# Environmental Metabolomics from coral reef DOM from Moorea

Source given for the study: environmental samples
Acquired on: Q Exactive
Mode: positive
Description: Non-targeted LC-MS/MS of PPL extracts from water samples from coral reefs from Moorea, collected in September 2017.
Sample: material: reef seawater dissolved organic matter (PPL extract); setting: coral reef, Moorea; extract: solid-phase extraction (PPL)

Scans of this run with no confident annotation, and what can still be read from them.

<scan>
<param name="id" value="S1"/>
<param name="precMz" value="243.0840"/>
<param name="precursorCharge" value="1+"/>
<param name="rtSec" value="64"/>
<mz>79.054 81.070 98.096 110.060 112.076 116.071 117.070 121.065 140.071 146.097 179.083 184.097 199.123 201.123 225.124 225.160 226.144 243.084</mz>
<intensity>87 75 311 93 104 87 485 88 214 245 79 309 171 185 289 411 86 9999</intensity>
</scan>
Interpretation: By mass alone: 140.071 C7H10NO2+, 117.070 C9H9+, 112.076 C6H10NO+, 110.060 C6H8NO+, 81.070 C6H9+, 79.054 C6H7+. No confident formula. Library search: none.

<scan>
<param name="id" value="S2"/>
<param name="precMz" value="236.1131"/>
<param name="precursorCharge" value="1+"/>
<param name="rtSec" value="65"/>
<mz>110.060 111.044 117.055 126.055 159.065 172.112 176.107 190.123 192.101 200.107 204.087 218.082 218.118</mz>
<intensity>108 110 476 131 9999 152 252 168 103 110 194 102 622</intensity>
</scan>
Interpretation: By mass alone: 159.065 C7H11O4+. No confident formula. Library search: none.

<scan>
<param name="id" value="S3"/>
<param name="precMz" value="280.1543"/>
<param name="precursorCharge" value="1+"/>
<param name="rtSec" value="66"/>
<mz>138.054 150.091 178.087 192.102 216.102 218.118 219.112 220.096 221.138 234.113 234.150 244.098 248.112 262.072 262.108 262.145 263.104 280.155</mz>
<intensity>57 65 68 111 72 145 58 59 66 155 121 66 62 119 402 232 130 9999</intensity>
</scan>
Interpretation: By mass alone: 150.091 C9H12NO+. No confident formula. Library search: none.
